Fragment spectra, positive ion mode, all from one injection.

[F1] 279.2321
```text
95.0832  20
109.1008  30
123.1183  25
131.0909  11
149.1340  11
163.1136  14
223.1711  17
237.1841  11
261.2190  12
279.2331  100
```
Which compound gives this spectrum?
Ion formula C18H31O2+; adduct and structure open. This scan alone may not settle the call. RT 532 s.

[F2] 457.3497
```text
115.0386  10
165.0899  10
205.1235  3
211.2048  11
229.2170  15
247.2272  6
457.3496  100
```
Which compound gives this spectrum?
Low-mass fragments fit 115.0386 C5H7O3+. Formula candidates: C24H50NaO6+ (score 0.10, explains 90%). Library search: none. RT 536 s.

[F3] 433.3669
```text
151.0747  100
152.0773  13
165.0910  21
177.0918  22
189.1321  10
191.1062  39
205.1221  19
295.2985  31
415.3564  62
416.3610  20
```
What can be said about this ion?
Precursor loses H2O to 415.3564. Formula candidates: C28H49O3+ (score 0.92, explains 48%). Assuming C28H49O3+: peaks explained: 415.3564 C28H47O2+, 295.2985 C20H39O+, 205.1221 C13H17O2+, 191.1062 C12H15O2+, 165.0910 C10H13O2+, 151.0747 C9H11O2+. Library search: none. RT 552 s.

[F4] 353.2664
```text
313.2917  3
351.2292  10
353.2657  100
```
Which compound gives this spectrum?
Ion formula C19H38NaO4+; adduct and structure open. This ion alone may not settle the call. RT 555 s.

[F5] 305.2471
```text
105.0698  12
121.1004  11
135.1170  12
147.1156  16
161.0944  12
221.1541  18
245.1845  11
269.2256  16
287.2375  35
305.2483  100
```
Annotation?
Ion formula C20H33O2+; adduct and structure open. RT 563 s.

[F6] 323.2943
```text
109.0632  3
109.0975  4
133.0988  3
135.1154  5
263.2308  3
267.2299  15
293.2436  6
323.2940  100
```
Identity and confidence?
Tentative composition C21H39O2+. This scan alone may not settle the call. RT 566 s.

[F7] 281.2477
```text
109.1005  29 = C8H13+
133.1017  29 = C10H13+
147.1174  31 = C11H15+
161.1320  34
163.1482  26 = C12H19+
165.1264  24 = C11H17O+
179.1430  33 = C12H19O+
189.1634  28
245.2256  88 = C18H29+
263.2368  100 = C18H31O+
```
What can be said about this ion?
Likely formula C18H32O2 ([M+H]+, ion C18H33O2+). Class: Fatty Acyls. Confidence 0.81. RT 569 s.

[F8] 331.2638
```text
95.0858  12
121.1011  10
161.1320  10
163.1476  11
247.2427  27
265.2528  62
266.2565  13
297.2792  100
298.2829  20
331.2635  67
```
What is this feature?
Ion formula C22H35O2+; adduct and structure open. This scan alone may not settle the call. RT 574 s.

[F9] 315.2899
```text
121.1012  10 = C9H13+
135.1174  19 = C10H15+
149.1339  14
163.1480  14 = C12H19+
177.1638  11
247.2420  66 = C18H31+
248.2459  11
265.2523  100 = C18H33O+
266.2550  20
297.2800  45 = C19H37O2+
```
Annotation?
Tentatively methyl 11-hydroxyoctadecanoate, CCCCCCCC(O)CCCCCCCCCC(=O)OC or a related isomer (C19H38O3, [M+H]+). Class: Fatty Acyls. Confidence 0.53. RT 574 s.
Candidates for C19H38O3 [M+H]+, with the chance of each: methyl 10-hydroxyoctadecanoate, CCCCCCCCC(O)CCCCCCCCC(=O)OC, p=15%; methyl 11-hydroxyoctadecanoate, CCCCCCCC(O)CCCCCCCCCC(=O)OC, p=11%; Methyl 12-hydroxyoctadecanoate, CCCCCCC(O)CCCCCCCCCCC(=O)OC, p=9%; methyl 13-hydroxyoctadecanoate, CCCCCC(O)CCCCCCCCCCCC(=O)OC, p=9%; methyl (9R)-9-hydroxyoctadecanoate, CCCCCCCCCC(O)CCCCCCCC(=O)OC, p=9%; not listed, p=47%

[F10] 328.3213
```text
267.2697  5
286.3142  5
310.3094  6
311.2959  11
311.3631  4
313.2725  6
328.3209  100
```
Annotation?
Ion formula C20H42NO2+; adduct and structure open. RT 576 s.

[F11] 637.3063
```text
147.1163  20 = C11H15+
239.0462  11 = C11H12O4P+
337.0236  62
393.0858  32 = C15H23O8P2+
394.0895  7
469.1162  11 = C21H27O8P2+
525.1805  19 = C25H35O8P2+
581.2420  37 = C29H43O8P2+
582.2451  8
637.3051  100 = C33H51O8P2+ precursor
```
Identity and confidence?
Tentative composition C33H51O8P2+. Confidence 0.58. RT 587 s.
Candidates for C33H50O8P2 [M+H]+, with the chance of each: CC(C)(C)c1ccc(OP2(=O)OCC3(CO2)COP(=O)(Oc2ccc(C(C)(C)C)cc2C(C)(C)C)OC3)c(C(C)(C)C)c1, p=47%; not listed, p=53%

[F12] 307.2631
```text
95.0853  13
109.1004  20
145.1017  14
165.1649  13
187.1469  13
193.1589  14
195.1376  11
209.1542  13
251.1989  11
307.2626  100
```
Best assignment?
Ion formula C20H35O2+; adduct and structure open. RT 587 s.

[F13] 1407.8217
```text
168.0641  15
186.0754  11 = C8H12NO4+
204.0863  82 = C8H14NO5+
205.0890  11
350.1445  11 = C14H24NO9+
366.1393  36 = C14H24NO10+
512.1968  100
513.1992  18
554.5120  11
572.5260  29
```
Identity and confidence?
Likely formula C66H122N2O29 ([M+H]+, ion C66H123N2O29+). Class: Sphingolipids. Confidence 0.82. RT 590 s.

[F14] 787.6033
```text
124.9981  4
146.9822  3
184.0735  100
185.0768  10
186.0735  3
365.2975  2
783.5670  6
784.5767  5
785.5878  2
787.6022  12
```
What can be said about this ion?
Ion formula C44H85NO8P+; adduct and structure open. Class: Glycerophospholipids. The selected precursor is its M+1 isotope peak. Confidence 0.97. RT 598 s.

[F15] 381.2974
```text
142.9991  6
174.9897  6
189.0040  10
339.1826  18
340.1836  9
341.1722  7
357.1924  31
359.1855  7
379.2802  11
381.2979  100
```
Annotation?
Tentative composition C21H42NaO4+. This scan alone may not settle the call. RT 607 s.

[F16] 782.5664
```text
146.9813  100 = C2H5NaO4P+
184.0731  82
264.2684  19 = C18H34N+
577.5206  20
578.5189  11
599.4997  18
600.4999  7
723.4930  8 = C39H73NaO8P+
780.5379  8
782.5671  90 = C42H82NNaO8P+ precursor
```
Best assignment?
Ion formula C42H82NNaO8P+; adduct and structure open. Class: Glycerophospholipids. Confidence 0.97. RT 608 s.

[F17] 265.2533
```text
109.0996  7
111.0824  7
135.1157  11 = C10H15+
149.1321  13 = C11H17+
163.1496  17
177.1621  13
209.1882  8
247.2427  71 = C18H31+
248.2474  14
265.2521  100 = C18H33O+ precursor
```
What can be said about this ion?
Ion formula C18H33O+; adduct and structure open. This scan alone may not settle the call. Confidence 0.98. RT 609 s.

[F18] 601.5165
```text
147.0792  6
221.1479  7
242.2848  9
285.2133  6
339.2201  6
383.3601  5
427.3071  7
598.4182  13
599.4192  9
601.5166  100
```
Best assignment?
Tentative composition C37H70NaO4+. This ion alone may not settle the call. RT 614 s.

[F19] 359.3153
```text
95.0856  5 = C7H11+
109.1010  9 = C8H13+
123.1172  4 = C9H15+
137.1327  4 = C10H17+
249.2578  14 = C18H33+
267.2680  42 = C18H35O+
268.2722  13
285.2789  13 = C18H37O2+
341.3049  100 = C21H41O3+
342.3086  20
```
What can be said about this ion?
Tentatively the lipid MG 18:0 (C21H42O4, [M+H]+). Confidence 0.67. RT 615 s.

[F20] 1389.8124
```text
168.0656  17 = C8H10NO3+
186.0752  10 = C8H12NO4+
204.0871  100 = C8H14NO5+
205.0887  9
350.1433  9 = C14H24NO9+
366.1394  33 = C14H24NO10+
512.1981  77
513.1989  22
518.4923  13 = C34H64NO2+
536.5012  17
```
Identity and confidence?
Tentatively Fuc-GA1 t18:0/16:1, CCCCCCC=CCCCCCCCC(=O)NC(COC1OC(CO)C(OC2OC(CO)C(OC3OC(CO)C(O)C(OC4OC(CO)C(O)C(O)C4OC4OC(C)C(O)C(O)C4O)C3NC(C)=O)C(O)C2O)C(O)C1O)C(O)C(O)CCCCCCCCCCCCCC or a related isomer (C66H120N2O28, [M+H]+). Class: Sphingolipids. Confidence 0.52. RT 622 s.
Candidates for C66H120N2O28 [M+H]+, with the chance of each: Fuc-GA1 t18:0/16:1, CCCCCCC=CCCCCCCCC(=O)NC(COC1OC(CO)C(OC2OC(CO)C(OC3OC(CO)C(O)C(OC4OC(CO)C(O)C(O)C4OC4OC(C)C(O)C(O)C4O)C3NC(C)=O)C(O)C2O)C(O)C1O)C(O)C(O)CCCCCCCCCCCCCC, p=15%; not listed, p=85%

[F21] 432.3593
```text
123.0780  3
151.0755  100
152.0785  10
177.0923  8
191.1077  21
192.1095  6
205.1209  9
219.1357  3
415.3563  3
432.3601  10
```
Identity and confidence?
Formula candidates: C26H46N3O2+ (score 0.16, explains 70%). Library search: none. RT 628 s.

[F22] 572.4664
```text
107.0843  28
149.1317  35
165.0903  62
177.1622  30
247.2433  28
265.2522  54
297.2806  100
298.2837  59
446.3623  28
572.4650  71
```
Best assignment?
Low-mass fragments fit 149.1317 C11H17+. No formula scored well. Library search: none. RT 640 s.

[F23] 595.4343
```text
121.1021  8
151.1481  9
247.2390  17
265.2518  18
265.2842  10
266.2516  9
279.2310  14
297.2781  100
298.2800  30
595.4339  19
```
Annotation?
Low-mass fragments fit 151.1481 C11H19+. No formula scored well. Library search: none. RT 645 s.

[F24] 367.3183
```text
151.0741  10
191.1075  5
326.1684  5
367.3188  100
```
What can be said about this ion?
Tentative composition C21H44NaO3+. This scan alone may not settle the call. RT 650 s.

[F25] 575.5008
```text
165.0879  3 = C8H14NaO2+
247.2425  3 = C18H31+
265.2512  5
297.2795  10 = C19H37O2+
557.4507  2
572.4620  5
572.5420  3
573.4070  4
573.4662  3
575.4999  100 = C35H68NaO4+ precursor
```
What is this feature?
Likely formula C35H68O4 ([M+Na]+, ion C35H68NaO4+). Class: Fatty Acyls. This scan alone may not settle the call. Confidence 0.70. RT 652 s.
Candidates for C35H68O4 [M+Na]+, with the chance of each: 3-hexadecanoyloxypropyl hexadecanoate, CCCCCCCCCCCCCCCC(=O)OCCCOC(=O)CCCCCCCCCCCCCCC, p=5%; 2-hexadecanoyloxypropyl hexadecanoate, CCCCCCCCCCCCCCCC(=O)OCC(C)OC(=O)CCCCCCCCCCCCCCC, p=3%; methyl 18-hexadecanoyloxyoctadecanoate, CCCCCCCCCCCCCCCC(=O)OCCCCCCCCCCCCCCCCCC(=O)OC, p=3%; not listed, p=89%

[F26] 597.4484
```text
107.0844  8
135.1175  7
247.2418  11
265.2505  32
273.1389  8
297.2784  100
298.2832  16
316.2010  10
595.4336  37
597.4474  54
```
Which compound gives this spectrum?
Low-mass fragments fit 107.0844 C8H11+. No formula scored well. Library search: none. RT 653 s.

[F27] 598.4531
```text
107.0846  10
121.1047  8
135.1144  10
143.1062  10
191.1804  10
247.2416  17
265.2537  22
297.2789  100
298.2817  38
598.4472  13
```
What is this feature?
Low-mass fragments fit 107.0846 C8H11+. No formula scored well. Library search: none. RT 670 s.

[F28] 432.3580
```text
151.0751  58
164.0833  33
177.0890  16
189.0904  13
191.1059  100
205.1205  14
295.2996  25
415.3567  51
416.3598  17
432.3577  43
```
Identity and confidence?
Formula candidates: C26H46N3O2+ (score 0.22, explains 73%). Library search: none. RT 675 s.

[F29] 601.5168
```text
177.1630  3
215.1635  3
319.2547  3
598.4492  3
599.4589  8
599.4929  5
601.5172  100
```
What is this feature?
Tentative composition C37H70NaO4+. This ion alone may not settle the call. RT 676 s.

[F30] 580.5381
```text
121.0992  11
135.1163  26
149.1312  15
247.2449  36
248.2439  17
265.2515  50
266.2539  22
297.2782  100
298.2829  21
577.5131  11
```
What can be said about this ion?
Low-mass fragments fit 149.1312 C11H17+, 135.1163 C10H15+. No formula scored well. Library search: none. RT 677 s.

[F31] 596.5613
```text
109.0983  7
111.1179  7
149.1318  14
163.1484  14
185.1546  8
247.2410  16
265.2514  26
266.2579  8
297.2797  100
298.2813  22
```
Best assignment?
Formula candidates: C37H74NO4+ (score 0.81, explains 48%). Assuming C37H74NO4+: fragments: 297.2797 C19H37O2+, 265.2514 C18H33O+, 247.2410 C18H31+, 163.1484 C12H19+, 149.1318 C11H17+. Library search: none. RT 679 s.

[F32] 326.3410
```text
200.1938  5
284.2929  18 = C18H38NO+
326.3419  100 = C21H44NO+ precursor
```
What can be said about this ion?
Ion formula C21H44NO+; adduct and structure open. This scan alone may not settle the call. Confidence 0.92. RT 679 s.
Candidates for C21H43NO [M+H]+, with the chance of each: N-propan-2-yloctadecanamide, CCCCCCCCCCCCCCCCCC(=O)NC(C)C, p=11%; 16-methyl-N-propan-2-ylheptadecanamide, CC(C)CCCCCCCCCCCCCCC(=O)NC(C)C, p=8%; not listed, p=81%

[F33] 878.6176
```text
252.2670  25 = C17H34N+
264.2683  100 = C18H34N+
265.2725  29
282.2774  23 = C18H36NO+
518.4931  12 = C34H64NO2+
536.5020  59 = C34H66NO3+
537.5060  28
554.5122  16 = C34H68NO4+
860.6074  25 = C46H86NO13+
861.6147  15 = C46H87NO13+•
```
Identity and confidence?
Tentatively the lipid Hex2Cer 34:1;O3 (C46H87NO14, [M+H]+). Confidence 0.87. RT 682 s.

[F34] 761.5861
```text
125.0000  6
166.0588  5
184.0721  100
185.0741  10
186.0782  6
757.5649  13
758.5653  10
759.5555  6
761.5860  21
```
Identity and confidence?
Probably PC 34:1, C42H82NO8P, as [M+H]+. The selected precursor is its M+1 isotope peak. Confidence 0.71. RT 683 s.

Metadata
Organism: Homo sapiens
MS platform: maXis
Study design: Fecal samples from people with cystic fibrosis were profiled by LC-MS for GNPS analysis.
Clinical group: cystic fibrosis
Material: feces
Study: CF Fecal study
